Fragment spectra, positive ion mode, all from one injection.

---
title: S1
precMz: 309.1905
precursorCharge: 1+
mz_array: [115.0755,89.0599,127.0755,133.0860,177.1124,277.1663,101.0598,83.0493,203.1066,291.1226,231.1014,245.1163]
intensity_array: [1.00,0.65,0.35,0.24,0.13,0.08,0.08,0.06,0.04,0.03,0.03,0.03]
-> Fragments with one fitting formula: 133.0860 C6H13O3+, 115.0755 C6H11O2+, 101.0598 C5H9O2+, 89.0599 C4H9O2+, 83.0493 C5H7O+. Retention time: 315 s.

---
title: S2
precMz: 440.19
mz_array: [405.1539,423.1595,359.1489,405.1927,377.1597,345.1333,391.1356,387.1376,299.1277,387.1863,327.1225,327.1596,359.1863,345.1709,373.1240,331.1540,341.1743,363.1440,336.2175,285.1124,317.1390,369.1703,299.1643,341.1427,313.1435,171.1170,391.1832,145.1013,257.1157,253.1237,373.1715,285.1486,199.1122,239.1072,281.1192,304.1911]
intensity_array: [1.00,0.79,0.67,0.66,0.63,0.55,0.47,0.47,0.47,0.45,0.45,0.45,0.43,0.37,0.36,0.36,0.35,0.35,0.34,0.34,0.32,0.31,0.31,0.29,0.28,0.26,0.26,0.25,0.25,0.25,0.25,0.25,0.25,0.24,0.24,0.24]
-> Fragments with one fitting formula: 171.1170 C13H15+, 145.1013 C11H13+. Retention time: 371 s.

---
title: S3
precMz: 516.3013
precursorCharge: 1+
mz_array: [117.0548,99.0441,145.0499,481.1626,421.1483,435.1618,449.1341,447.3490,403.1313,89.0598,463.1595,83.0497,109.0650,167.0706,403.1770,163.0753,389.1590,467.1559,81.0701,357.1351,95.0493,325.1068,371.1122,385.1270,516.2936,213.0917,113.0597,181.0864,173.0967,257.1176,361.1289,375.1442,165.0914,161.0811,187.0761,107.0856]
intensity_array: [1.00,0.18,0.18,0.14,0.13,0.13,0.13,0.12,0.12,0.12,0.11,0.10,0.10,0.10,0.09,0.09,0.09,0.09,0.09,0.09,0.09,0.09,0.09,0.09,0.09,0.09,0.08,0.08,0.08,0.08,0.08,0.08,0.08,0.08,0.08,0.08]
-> Fragments with one fitting formula: 167.0706 C9H11O3+, 165.0914 C10H13O2+, 161.0811 C7H13O4+, 145.0499 C6H9O4+, 117.0548 C5H9O3+, 113.0597 C6H9O2+, 109.0650 C7H9O+, 107.0856 C8H11+, 99.0441 C5H7O2+, 95.0493 C6H7O+, 89.0598 C4H9O2+, 83.0497 C5H7O+, 81.0701 C6H9+. Retention time: 351 s.

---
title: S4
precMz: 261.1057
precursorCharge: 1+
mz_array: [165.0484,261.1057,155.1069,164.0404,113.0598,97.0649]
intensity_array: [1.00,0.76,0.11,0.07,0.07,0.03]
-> Unassigned. Retention time: 351 s.

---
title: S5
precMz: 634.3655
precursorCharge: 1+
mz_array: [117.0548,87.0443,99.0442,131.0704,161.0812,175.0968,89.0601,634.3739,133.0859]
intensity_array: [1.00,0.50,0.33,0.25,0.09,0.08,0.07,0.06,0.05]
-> Fragments with one fitting formula: 161.0812 C7H13O4+, 133.0859 C6H13O3+, 131.0704 C6H11O3+, 117.0548 C5H9O3+, 99.0442 C5H7O2+, 89.0601 C4H9O2+, 87.0443 C4H7O2+. Retention time: 371 s.

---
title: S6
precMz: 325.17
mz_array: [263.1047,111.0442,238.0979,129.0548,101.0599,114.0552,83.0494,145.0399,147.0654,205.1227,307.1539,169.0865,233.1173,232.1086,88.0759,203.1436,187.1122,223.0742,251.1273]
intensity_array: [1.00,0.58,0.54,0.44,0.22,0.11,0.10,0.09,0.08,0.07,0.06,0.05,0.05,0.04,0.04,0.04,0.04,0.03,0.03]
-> Fragments with one fitting formula: 147.0654 C6H11O4+, 114.0552 C5H8NO2+, 111.0442 C6H7O2+, 101.0599 C5H9O2+, 83.0494 C5H7O+. Retention time: 341 s.

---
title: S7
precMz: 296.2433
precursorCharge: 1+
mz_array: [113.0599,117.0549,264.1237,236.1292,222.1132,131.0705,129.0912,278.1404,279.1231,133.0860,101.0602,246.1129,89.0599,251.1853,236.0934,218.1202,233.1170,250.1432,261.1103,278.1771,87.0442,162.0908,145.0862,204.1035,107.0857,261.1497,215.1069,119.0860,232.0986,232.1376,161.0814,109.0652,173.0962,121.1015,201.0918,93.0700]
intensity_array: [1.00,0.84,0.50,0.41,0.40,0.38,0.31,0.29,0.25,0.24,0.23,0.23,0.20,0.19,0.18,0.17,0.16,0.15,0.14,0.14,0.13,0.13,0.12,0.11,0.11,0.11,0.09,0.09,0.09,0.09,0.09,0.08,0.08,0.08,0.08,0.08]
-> Fragments with one fitting formula: 93.0700 C7H9+, 89.0599 C4H9O2+, 87.0442 C4H7O2+. Retention time: 339 s.

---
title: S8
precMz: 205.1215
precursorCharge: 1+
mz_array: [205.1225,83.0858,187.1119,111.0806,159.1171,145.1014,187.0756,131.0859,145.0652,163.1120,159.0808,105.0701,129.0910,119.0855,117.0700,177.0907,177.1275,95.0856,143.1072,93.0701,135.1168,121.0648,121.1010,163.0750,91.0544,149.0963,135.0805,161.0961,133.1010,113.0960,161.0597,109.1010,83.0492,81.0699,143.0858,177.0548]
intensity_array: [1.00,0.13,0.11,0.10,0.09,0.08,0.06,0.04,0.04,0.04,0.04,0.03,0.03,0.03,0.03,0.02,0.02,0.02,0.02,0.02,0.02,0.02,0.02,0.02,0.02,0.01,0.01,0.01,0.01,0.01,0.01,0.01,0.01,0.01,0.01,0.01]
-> Fragments with one fitting formula: 163.1120 C11H15O+, 159.1171 C12H15+, 149.0963 C10H13O+, 145.1014 C11H13+, 143.1072 C8H15O2+, 143.0858 C11H11+, 135.1168 C10H15+, 135.0805 C9H11O+, 133.1010 C10H13+, 131.0859 C10H11+, 129.0910 C7H13O2+, 121.1010 C9H13+, 121.0648 C8H9O+, 119.0855 C9H11+, 117.0700 C9H9+, 113.0960 C7H13O+, 111.0806 C7H11O+, 109.1010 C8H13+, 105.0701 C8H9+, 95.0856 C7H11+, 93.0701 C7H9+, 91.0544 C7H7+, 83.0858 C6H11+, 83.0492 C5H7O+, 81.0699 C6H9+. Retention time: 359 s.

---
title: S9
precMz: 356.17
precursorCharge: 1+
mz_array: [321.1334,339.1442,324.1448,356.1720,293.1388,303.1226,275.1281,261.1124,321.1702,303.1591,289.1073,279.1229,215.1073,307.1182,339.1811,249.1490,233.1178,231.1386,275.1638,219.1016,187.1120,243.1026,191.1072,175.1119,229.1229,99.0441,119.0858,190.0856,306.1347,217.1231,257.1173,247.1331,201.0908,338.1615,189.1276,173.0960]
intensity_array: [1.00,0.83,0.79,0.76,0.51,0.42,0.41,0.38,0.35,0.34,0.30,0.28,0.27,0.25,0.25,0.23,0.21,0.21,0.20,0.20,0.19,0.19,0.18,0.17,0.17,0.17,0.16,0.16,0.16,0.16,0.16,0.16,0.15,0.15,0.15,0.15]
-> Fragments with one fitting formula: 119.0858 C9H11+, 99.0441 C5H7O2+. Retention time: 335 s.

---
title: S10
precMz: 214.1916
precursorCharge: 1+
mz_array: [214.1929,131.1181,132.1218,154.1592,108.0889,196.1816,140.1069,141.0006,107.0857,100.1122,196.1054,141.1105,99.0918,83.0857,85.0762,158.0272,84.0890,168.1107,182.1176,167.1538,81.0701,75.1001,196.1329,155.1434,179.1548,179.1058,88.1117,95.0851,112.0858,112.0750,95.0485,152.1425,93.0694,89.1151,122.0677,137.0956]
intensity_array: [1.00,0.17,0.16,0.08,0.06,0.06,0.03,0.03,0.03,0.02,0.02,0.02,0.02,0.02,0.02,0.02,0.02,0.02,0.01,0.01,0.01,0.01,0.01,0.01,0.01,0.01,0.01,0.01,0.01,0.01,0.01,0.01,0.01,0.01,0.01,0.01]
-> Fragments with one fitting formula: 155.1434 C10H19O+, 154.1592 C10H20N+, 140.1069 C8H14NO+, 131.1181 C6H15N2O+, 100.1122 C6H14N+, 99.0918 C5H11N2+, 85.0762 C4H9N2+, 83.0857 C6H11+, 81.0701 C6H9+. Retention time: 320 s.

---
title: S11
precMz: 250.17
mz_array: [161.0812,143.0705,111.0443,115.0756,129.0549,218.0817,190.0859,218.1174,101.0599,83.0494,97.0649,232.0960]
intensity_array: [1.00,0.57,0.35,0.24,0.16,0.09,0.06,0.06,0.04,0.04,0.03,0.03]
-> Unknown. Retention time: 340 s.

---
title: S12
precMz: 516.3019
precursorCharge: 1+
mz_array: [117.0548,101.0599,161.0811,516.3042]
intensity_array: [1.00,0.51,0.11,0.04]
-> Fragments with one fitting formula: 161.0811 C7H13O4+, 117.0548 C5H9O3+, 101.0599 C5H9O2+. Retention time: 375 s.

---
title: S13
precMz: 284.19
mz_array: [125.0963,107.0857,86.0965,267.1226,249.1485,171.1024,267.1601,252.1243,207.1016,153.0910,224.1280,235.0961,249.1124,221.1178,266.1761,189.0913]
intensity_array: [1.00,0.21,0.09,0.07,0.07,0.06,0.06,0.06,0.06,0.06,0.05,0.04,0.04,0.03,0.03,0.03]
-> Fragments with one fitting formula: 107.0857 C8H11+, 86.0965 C5H12N+. Retention time: 382 s.

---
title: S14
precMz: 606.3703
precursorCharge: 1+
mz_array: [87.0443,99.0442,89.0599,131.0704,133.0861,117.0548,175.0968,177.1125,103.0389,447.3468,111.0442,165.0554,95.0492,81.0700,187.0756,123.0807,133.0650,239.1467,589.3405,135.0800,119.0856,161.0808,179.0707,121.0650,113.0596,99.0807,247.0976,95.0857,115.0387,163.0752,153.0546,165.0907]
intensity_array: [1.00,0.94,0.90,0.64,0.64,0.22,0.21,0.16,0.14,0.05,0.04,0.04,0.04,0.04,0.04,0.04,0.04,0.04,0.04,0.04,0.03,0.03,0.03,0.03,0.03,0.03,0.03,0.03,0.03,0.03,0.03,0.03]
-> Fragments with one fitting formula: 133.0861 C6H13O3+, 131.0704 C6H11O3+, 117.0548 C5H9O3+, 103.0389 C4H7O3+, 99.0442 C5H7O2+, 89.0599 C4H9O2+, 87.0443 C4H7O2+. Retention time: 323 s.

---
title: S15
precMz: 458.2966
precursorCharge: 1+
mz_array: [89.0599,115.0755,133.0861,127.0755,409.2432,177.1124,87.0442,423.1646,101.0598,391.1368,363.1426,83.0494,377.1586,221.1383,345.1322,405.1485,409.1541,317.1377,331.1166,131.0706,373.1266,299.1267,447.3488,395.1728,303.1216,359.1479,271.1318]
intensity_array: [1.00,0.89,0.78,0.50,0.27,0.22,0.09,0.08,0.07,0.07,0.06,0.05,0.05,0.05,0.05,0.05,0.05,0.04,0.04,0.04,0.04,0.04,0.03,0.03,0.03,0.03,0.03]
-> Fragments with one fitting formula: 133.0861 C6H13O3+, 127.0755 C7H11O2+, 115.0755 C6H11O2+, 101.0598 C5H9O2+, 89.0599 C4H9O2+, 87.0442 C4H7O2+, 83.0494 C5H7O+. Retention time: 353 s.

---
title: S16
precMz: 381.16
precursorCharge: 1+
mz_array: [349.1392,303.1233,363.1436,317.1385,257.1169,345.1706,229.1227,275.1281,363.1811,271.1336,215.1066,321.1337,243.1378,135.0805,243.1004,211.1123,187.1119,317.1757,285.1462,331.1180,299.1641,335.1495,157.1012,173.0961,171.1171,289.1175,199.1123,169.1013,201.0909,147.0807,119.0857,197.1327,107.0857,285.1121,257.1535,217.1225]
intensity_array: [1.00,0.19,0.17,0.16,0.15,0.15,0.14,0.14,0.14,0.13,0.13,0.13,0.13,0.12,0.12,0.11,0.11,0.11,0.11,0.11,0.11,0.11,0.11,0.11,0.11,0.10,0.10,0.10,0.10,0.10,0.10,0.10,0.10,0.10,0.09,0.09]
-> Reads as calcium adduct ion (CaC15H32NO5Cl+). Retention time: 364 s.

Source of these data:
Source given for the study: environmental samples
Mass spectrometer: Q Exactive
Sample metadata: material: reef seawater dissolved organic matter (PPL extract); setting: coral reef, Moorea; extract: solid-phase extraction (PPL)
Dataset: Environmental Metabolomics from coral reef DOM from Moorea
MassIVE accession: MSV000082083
